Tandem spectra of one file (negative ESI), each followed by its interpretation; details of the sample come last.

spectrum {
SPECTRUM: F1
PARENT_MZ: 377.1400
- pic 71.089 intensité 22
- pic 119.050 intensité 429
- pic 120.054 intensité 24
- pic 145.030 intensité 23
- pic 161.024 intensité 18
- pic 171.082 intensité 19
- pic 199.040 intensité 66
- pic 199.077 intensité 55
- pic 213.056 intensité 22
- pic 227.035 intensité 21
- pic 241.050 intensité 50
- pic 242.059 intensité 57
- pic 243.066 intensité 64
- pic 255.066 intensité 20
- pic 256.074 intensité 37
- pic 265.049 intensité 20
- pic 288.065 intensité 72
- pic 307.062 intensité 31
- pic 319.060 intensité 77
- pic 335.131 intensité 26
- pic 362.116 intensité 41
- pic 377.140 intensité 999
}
Ion C23H21O5-, likely [M-H]- of C23H22O5; structure open. Estimated probability 0.75. Collision energy 27.5.
Peak assignments: 377.140 C23H21O5- (precursor) | 307.062 C18H11O5- (loss of C5H10) | 255.066 C15H11O4- | 243.066 C14H11O4- | 242.059 C14H10O4-• | 227.035 C13H7O4- | 213.056 C13H9O3- | 199.077 C13H11O2- | 199.040 C12H7O3- | 171.082 C12H11O- | 161.024 C9H5O3- | 145.030 C9H5O2- | 119.050 C8H7O-

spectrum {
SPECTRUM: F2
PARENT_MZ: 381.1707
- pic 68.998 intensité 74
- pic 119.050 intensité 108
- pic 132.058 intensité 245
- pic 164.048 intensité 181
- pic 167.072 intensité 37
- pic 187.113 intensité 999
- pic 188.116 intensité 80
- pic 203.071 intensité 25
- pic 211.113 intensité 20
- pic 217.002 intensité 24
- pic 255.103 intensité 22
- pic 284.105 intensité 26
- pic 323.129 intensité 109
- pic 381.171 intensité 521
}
Best ion formula, uncertain: C23H25O5-. Estimated probability 0.70. Collision energy 27.5.
Peak assignments: 381.171 C23H25O5- (precursor) | 323.129 C20H19O4- (loss of C3H6O) | 187.113 C13H15O- | 164.048 C9H8O3-• | 132.058 C9H8O-• | 119.050 C8H7O- | 68.998 C3HO2-

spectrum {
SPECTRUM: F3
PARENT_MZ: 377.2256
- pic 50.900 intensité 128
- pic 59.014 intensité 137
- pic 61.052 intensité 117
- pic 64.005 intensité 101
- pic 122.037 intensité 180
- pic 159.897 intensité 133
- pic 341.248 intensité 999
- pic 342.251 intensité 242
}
Losses from the precursor: HCl to 341.248. Fragments with one fitting formula: 59.014 C2H3O2-. Ranked ion formulas (unconfirmed): C23H34ClO2-, score 0.19. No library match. Collision energy 27.5.

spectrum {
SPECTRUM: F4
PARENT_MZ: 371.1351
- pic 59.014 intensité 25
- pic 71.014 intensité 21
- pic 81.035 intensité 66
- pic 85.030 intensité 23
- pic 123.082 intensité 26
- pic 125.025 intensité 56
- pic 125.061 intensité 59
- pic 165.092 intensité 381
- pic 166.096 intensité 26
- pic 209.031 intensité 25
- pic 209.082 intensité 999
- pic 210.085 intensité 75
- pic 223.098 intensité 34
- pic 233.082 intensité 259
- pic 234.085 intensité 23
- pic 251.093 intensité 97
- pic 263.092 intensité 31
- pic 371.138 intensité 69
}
[M-H]- of C17H24O9; a weak lead is 1-[(3-methylbutanoyl)phloroglucinyl]-glucopyranoside, CC(C)CC(=O)c1c(O)cc(O)cc1OC1OC(CO)C(O)C(O)C1O or something close to it. Class: Organooxygen compounds. Estimated probability 0.51. Collision energy 27.5.
Possible structures for C17H24O9 [M-H]- (probability): 6% 1-[(pentanoyl)-phloroglucinyl]-glucopyranoside, CCCCC(=O)c1c(O)cc(O)cc1OC1OC(CO)C(O)C(O)C1O | 4% 1-[(3-methylbutanoyl)phloroglucinyl]-glucopyranoside, CC(C)CC(=O)c1c(O)cc(O)cc1OC1OC(CO)C(O)C(O)C1O | 90% something else
Peak assignments: 371.138 C17H23O9- (precursor) | 251.093 C13H15O5- | 233.082 C13H13O4- | 209.082 C11H13O4- | 165.092 C10H13O2- | 125.061 C7H9O2- | 125.025 C6H5O3- | 81.035 C5H5O-

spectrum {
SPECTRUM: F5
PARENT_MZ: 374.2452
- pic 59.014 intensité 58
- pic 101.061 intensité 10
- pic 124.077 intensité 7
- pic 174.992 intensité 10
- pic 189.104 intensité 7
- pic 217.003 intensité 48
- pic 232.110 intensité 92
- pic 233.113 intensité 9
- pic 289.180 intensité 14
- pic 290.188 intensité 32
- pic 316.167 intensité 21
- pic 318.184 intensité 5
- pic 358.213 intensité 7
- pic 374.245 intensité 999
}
Ion C21H32N3O3-, likely [M-H]- of C21H33N3O3; structure open. Class: Benzene and substituted derivatives. Estimated probability 0.80. Collision energy 27.5.
Possible structures for C21H33N3O3 [M-H]- (probability): 47% CC(C)(C)C(=O)Nc1cc(NC(=O)C(C)(C)C)cc(NC(=O)C(C)(C)C)c1 | 4% CC(C)(C)C(=O)Nc1ccc(NC(=O)C(C)(C)C)c(NC(=O)C(C)(C)C)c1 | 4% N-[3,5-bis(2-methylbutanoylamino)phenyl]-2-methylbutanamide, CCC(C)C(=O)Nc1cc(NC(=O)C(C)CC)cc(NC(=O)C(C)CC)c1 | 45% something else
Peak assignments: 374.245 C21H32N3O3- (precursor) | 358.213 C20H28N3O3- (loss of CH4) | 318.184 C17H24N3O3- (loss of C4H8) | 316.167 C17H22N3O3- (loss of C4H10) | 290.188 C16H24N3O2- (loss of C5H8O) | 232.110 C12H14N3O2- | 189.104 C11H13N2O- | 124.077 C7H10NO- | 101.061 C5H9O2- | 59.014 C2H3O2-

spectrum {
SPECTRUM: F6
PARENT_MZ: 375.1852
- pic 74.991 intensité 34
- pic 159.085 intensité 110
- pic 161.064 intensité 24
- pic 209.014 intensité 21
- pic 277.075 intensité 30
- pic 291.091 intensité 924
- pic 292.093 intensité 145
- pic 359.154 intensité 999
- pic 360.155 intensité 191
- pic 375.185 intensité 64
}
Ranked ion formulas (unconfirmed): C18H31O6S-, score 0.20. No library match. Collision energy 27.5.

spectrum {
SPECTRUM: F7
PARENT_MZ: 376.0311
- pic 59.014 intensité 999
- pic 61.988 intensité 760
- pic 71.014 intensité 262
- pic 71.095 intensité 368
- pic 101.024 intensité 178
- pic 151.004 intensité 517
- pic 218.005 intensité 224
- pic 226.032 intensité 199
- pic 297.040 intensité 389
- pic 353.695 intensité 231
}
Fragments with one fitting formula: 101.024 C4H5O3-, 71.014 C3H3O2-, 59.014 C2H3O2-. No formula scored well. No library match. Collision energy 27.5.

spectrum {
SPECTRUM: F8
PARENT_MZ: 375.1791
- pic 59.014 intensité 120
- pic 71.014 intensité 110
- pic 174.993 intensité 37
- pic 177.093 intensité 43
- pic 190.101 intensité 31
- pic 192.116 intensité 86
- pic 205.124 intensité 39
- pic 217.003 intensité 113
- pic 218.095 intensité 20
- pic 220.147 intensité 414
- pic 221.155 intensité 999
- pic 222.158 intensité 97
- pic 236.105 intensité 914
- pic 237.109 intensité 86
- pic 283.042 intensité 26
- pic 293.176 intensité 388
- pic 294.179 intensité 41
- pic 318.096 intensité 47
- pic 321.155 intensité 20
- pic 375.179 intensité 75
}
Fragments with one fitting formula: 71.014 C3H3O2-, 59.014 C2H3O2-. No formula scored well. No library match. Collision energy 27.5.

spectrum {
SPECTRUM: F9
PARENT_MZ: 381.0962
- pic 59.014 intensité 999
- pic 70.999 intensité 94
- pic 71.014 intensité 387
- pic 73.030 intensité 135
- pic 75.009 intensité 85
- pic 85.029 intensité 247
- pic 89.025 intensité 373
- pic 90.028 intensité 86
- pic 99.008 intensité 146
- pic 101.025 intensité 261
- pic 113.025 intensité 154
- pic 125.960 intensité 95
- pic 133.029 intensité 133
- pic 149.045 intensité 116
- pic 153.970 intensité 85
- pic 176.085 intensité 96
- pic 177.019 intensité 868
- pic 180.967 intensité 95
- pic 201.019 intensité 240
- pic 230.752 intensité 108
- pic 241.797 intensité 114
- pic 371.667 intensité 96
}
Best ion formula, uncertain: C15H22ClO9-. Estimated probability 0.59. Collision energy 27.5.
Peak assignments: 177.019 C9H5O4- | 149.045 C5H9O5- | 133.029 C8H5O2- | 113.025 C5H5O3- | 101.025 C4H5O3- | 99.008 C4H3O3- | 89.025 C3H5O3- | 85.029 C4H5O2- | 75.009 C2H3O3- | 73.030 C3H5O2- | 71.014 C3H3O2- | 59.014 C2H3O2-

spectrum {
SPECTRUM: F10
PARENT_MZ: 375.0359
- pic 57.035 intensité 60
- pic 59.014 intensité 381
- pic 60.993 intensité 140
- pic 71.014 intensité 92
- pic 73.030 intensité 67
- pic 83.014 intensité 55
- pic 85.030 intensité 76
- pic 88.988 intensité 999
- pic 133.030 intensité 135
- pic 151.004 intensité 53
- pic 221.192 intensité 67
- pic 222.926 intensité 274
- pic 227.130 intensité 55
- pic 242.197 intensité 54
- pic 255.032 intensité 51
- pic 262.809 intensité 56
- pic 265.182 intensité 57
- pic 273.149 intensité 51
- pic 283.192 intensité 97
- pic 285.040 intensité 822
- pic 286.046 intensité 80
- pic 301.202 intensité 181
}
Best ion formula, uncertain: C17H11O10-. Estimated probability 0.66. Collision energy 27.5.
Peak assignments: 285.040 C15H9O6- (loss of C2H2O4) | 133.030 C8H5O2- | 88.988 C2HO4- | 83.014 C4H3O2- | 71.014 C3H3O2- | 60.993 CHO3- | 59.014 C2H3O2-

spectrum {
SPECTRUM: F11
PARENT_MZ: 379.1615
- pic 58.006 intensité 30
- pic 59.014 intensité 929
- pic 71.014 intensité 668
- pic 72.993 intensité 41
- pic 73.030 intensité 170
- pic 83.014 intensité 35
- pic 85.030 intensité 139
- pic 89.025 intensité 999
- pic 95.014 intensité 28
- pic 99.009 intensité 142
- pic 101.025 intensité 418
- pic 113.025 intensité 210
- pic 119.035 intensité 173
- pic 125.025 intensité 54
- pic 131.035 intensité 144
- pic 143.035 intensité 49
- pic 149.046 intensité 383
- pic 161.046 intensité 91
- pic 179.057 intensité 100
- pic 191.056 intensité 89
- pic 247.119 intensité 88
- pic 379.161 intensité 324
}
[M-H]- of C16H28O10; a weak lead is 3-Methyl-3-butenyl apiosyl-(1->6)-glucoside, C=C(C)CCOC1OC(COC2OCC(O)(CO)C2O)C(O)C(O)C1O or something close to it. Class: Fatty Acyls. Estimated probability 0.51. Collision energy 27.5.
Possible structures for C16H28O10 [M-H]- (probability): 10% 3-Methyl-3-butenyl apiosyl-(1->6)-glucoside, C=C(C)CCOC1OC(COC2OCC(O)(CO)C2O)C(O)C(O)C1O | 90% something else
Peak assignments: 379.161 C16H27O10- (precursor) | 247.119 C11H19O6- | 191.056 C7H11O6- | 179.057 C6H11O6- | 161.046 C6H9O5- | 149.046 C5H9O5- | 143.035 C6H7O4- | 131.035 C5H7O4- | 125.025 C6H5O3- | 119.035 C4H7O4- | 113.025 C5H5O3- | 101.025 C4H5O3- | 99.009 C4H3O3- | 89.025 C3H5O3- | 85.030 C4H5O2- | 73.030 C3H5O2- | 72.993 C2HO3- | 71.014 C3H3O2- | 59.014 C2H3O2-

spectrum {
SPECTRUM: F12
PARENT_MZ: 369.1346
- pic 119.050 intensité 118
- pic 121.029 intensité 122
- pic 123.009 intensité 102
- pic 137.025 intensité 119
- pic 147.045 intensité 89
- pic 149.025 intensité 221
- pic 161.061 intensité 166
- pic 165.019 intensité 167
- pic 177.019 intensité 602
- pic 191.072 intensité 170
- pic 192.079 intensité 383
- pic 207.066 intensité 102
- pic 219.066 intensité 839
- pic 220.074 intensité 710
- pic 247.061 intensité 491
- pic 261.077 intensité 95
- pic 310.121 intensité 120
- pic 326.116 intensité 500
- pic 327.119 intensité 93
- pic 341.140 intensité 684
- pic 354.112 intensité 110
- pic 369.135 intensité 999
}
Likely COc1cc(O)c(CC=C(C)C)c2c1C(=O)C(O)C(c1ccc(O)cc1)O2 or a close isomer (C21H22O6, [M-H]-). Class: Flavonoids. Estimated probability 0.82. Collision energy 27.5.
Possible structures for C21H22O6 [M-H]- (probability): 15% COc1cc(O)c(CC=C(C)C)c2c1C(=O)C(O)C(c1ccc(O)cc1)O2 | 11% COc1cc2c(c(O)c1CC=C(C)C)C(=O)C(O)C(c1ccc(O)cc1)O2 | 3% COc1cc2c(c(CC=C(C)C)c1O)OC(c1ccc(O)cc1)C(O)C2=O (in silico) | 71% something else
Peak assignments: 369.135 C21H21O6- (precursor) | 354.112 C20H18O6-• | 341.140 C20H21O5- (loss of CO) | 326.116 C19H18O5-• | 310.121 C19H18O4-• | 261.077 C14H13O5- | 247.061 C13H11O5- | 220.074 C12H12O4-• | 219.066 C12H11O4- | 207.066 C11H11O4- | 192.079 C11H12O3-• | 191.072 C11H11O3- | 177.019 C9H5O4- | 165.019 C8H5O4- | 161.061 C10H9O2- | 149.025 C8H5O3- | 147.045 C9H7O2- | 137.025 C7H5O3- | 121.029 C7H5O2- | 119.050 C8H7O-

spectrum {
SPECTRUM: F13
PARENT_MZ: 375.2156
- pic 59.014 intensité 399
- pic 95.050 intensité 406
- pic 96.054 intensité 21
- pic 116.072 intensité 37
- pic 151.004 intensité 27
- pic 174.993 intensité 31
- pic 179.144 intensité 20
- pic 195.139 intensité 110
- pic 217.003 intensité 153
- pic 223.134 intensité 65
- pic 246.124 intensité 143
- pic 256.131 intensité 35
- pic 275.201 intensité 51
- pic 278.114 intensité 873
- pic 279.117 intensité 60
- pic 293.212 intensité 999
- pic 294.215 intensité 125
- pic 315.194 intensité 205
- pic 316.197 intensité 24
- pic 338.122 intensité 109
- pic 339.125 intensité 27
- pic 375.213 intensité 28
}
Losses from the precursor: C2H4O2 to 315.194. Fragments with one fitting formula: 95.050 C6H7O-, 59.014 C2H3O2-. No formula scored well. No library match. Collision energy 27.5.

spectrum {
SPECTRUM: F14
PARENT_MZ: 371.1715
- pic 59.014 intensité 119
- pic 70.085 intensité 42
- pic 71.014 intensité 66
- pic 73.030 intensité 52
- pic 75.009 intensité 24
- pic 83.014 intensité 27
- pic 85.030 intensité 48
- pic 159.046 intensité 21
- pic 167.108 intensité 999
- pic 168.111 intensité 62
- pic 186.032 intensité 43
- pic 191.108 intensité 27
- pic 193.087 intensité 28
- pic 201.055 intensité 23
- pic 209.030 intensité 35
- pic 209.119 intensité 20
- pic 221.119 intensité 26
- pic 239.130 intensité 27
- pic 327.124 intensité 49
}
Ion C18H27O8-, likely [M-H]- of C18H28O8; structure open. Estimated probability 0.90. Collision energy 27.5.
Peak assignments: 167.108 C10H15O2- | 85.030 C4H5O2- | 73.030 C3H5O2- | 71.014 C3H3O2- | 59.014 C2H3O2-

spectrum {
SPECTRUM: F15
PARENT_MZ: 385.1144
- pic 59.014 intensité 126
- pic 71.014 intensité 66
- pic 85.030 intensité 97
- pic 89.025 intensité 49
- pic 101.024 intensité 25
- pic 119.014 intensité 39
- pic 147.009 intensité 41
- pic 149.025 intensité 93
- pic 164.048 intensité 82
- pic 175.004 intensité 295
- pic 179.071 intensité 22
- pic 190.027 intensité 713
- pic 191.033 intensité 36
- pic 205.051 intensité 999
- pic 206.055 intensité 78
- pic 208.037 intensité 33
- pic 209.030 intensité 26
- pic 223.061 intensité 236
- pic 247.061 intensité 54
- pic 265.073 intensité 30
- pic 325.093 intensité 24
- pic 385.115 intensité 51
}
Ion C17H21O10-, likely [M-H]- of C17H22O10; structure open. Class: Cinnamic acids and derivatives. Estimated probability 1.00. Collision energy 27.5.
Possible structures for C17H22O10 [M-H]- (probability): 8% Sinapoylhexoside, COc1cc(C=CC(=O)OC2OC(CO)C(O)C(O)C2O)cc(OC)c1O | 3% COc1cc(C=CC(=O)OC2C(CO)OC(O)C(O)C2O)cc(OC)c1O | 3% COc1cc(C=CC(=O)OC2C(O)OC(CO)C(O)C2O)cc(OC)c1O (in silico) | 86% something else
Peak assignments: 385.115 C17H21O10- (precursor) | 247.061 C13H11O5- | 223.061 C11H11O5- | 205.051 C11H9O4- | 190.027 C10H6O4-• | 149.025 C8H5O3- | 89.025 C3H5O3- | 85.030 C4H5O2- | 71.014 C3H3O2- | 59.014 C2H3O2-

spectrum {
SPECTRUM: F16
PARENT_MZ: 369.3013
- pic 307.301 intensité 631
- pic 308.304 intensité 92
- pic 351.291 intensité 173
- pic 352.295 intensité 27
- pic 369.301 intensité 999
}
Likely Docosanedioate, O=C(O)CCCCCCCCCCCCCCCCCCCCC(=O)O or a close isomer (C22H42O4, [M-H]-). Class: Fatty Acyls. Estimated probability 0.75. Collision energy 27.5.
Possible structures for C22H42O4 [M-H]- (probability): 75% Docosanedioate, O=C(O)CCCCCCCCCCCCCCCCCCCCC(=O)O | 25% something else
Peak assignments: 369.301 C22H41O4- (precursor) | 351.291 C22H39O3- (loss of H2O) | 307.301 C21H39O- (loss of CH2O3)

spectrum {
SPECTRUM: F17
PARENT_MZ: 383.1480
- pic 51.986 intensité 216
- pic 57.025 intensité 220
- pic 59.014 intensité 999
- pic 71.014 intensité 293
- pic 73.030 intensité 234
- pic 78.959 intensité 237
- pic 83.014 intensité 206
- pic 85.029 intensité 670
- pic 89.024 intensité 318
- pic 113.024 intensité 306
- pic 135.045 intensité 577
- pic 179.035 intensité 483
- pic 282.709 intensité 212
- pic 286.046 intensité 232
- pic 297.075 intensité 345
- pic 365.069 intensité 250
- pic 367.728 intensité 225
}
Ranked ion formulas (unconfirmed): C15H28O9P-, score 0.81. Under C15H28O9P-: main product ions: 297.075 C10H18O8P-, 179.035 C9H7O4-, 135.045 C8H7O2-, 113.024 C5H5O3-, 89.024 C3H5O3-, 85.029 C4H5O2-, 83.014 C4H3O2-, 78.959 O3P-, 73.030 C3H5O2-, 71.014 C3H3O2-, 59.014 C2H3O2-. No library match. Collision energy 27.5.

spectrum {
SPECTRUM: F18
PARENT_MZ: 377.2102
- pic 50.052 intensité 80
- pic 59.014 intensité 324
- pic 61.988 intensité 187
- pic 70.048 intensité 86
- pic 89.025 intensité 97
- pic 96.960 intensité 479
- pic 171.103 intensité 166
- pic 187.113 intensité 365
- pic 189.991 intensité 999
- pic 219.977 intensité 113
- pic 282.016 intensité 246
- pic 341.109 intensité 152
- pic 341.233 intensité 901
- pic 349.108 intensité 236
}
Losses from the precursor: HCl to 341.233. Fragments with one fitting formula: 171.103 C9H15O3-, 89.025 C3H5O3-, 59.014 C2H3O2-. No formula scored well. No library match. Collision energy 27.5.

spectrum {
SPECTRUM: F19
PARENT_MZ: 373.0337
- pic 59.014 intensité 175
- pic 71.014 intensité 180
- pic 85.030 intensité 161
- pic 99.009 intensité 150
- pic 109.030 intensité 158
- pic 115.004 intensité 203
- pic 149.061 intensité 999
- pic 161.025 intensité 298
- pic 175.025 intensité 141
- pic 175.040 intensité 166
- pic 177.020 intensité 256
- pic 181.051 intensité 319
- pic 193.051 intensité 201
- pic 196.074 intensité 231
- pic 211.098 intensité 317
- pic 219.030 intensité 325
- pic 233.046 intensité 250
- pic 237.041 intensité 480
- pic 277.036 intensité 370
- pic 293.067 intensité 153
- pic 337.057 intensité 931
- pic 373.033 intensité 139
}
Ion C15H14ClO9-, likely [M+Cl]- of C15H14O9; structure open. Estimated probability 0.78. Collision energy 27.5.
Possible structures for C15H14O9 [M+Cl]- (probability): 7% O=C1CC(c2ccc(O)c(O)c2)C2(O1)C(=O)OC1C(O)COC12O (in silico) | 6% O=C1CC(c2cc(O)cc(O)c2)C2(O1)C(=O)OC1C(O)COC12O | 4% O=C1CC(c2ccc(O)c(O)c2)C2(O1)C(=O)OC(C(O)CO)C2=O (in silico) | 83% something else
Peak assignments: 373.033 C15H14ClO9- (precursor) | 337.057 C15H13O9- (loss of HCl) | 293.067 C14H13O7- (loss of CHClO2) | 277.036 C13H9O7- (loss of C2H5ClO2) | 237.041 C11H9O6- | 233.046 C12H9O5- | 219.030 C11H7O5- | 196.074 C10H12O4-• | 193.051 C10H9O4- | 181.051 C9H9O4- | 177.020 C9H5O4- | 175.040 C10H7O3- | 175.025 C6H7O6- | 161.025 C9H5O3- | 149.061 C9H9O2- | 115.004 C4H3O4- | 109.030 C6H5O2- | 99.009 C4H3O3- | 85.030 C4H5O2- | 71.014 C3H3O2- | 59.014 C2H3O2-

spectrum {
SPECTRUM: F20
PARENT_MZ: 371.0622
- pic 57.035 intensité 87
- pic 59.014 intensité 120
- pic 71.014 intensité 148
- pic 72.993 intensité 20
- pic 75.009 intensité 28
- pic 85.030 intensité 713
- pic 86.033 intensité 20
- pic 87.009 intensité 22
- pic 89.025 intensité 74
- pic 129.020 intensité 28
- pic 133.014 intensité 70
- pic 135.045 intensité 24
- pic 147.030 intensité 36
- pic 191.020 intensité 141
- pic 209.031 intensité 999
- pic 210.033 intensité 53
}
Tentatively 2-O-caffeoylglucaric acid, O=C(C=Cc1ccc(O)c(O)c1)OC(C(=O)O)C(O)C(O)C(O)C(=O)O (C15H16O11, [M-H]-). Class: Organooxygen compounds. Estimated probability 0.66. Collision energy 27.5.
Possible structures for C15H16O11 [M-H]- (probability): 66% 2-O-caffeoylglucaric acid, O=C(C=Cc1ccc(O)c(O)c1)OC(C(=O)O)C(O)C(O)C(O)C(=O)O | 7% O=C(C=Cc1ccc(O)c(O)c1)OC(=O)C(O)C(O)C(O)C(O)C(=O)O | 27% something else
Peak assignments: 209.031 C6H9O8- | 191.020 C6H7O7- | 133.014 C4H5O5- | 89.025 C3H5O3- | 85.030 C4H5O2- | 71.014 C3H3O2- | 59.014 C2H3O2- | 57.035 C3H5O-

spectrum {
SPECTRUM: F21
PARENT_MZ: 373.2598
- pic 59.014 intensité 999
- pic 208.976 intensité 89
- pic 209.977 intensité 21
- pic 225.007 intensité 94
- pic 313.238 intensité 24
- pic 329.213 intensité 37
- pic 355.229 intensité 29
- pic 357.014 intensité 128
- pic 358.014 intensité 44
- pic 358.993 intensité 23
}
Fragments with one fitting formula: 59.014 C2H3O2-. Ranked ion formulas (unconfirmed): C20H37O6-, score 0.37. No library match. Collision energy 27.5.

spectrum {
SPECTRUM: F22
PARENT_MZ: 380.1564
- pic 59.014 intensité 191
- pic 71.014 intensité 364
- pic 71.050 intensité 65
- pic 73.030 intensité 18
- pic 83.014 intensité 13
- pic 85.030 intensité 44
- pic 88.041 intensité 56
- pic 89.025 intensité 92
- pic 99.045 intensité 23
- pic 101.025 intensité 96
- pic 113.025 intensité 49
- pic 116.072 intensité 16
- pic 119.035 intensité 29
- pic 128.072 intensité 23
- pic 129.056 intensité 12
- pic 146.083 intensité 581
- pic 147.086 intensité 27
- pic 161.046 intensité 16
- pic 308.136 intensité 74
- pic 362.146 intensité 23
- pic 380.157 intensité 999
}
Likely CC(C)(COC1OC(CO)C(O)C(O)C1O)C(O)C(=O)NCCC(=O)O or a close isomer (C15H27NO10, [M-H]-). Class: Fatty Acyls. Estimated probability 0.71. Collision energy 27.5.
Possible structures for C15H27NO10 [M-H]- (probability): 71% CC(C)(COC1OC(CO)C(O)C(O)C1O)C(O)C(=O)NCCC(=O)O | 29% something else
Peak assignments: 380.157 C15H26NO10- (precursor) | 308.136 C12H22NO8- (loss of C3H4O2) | 146.083 C6H12NO3- | 119.035 C4H7O4- | 113.025 C5H5O3- | 101.025 C4H5O3- | 89.025 C3H5O3- | 88.041 C3H6NO2- | 85.030 C4H5O2- | 71.050 C4H7O- | 71.014 C3H3O2- | 59.014 C2H3O2-

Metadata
Organism listed for the study: Rhynchosia volubilis
Instrument: Q Exactive
Project: Reference metabolome of Rhynchosia volubilis, several tissues, redundant spectra removed
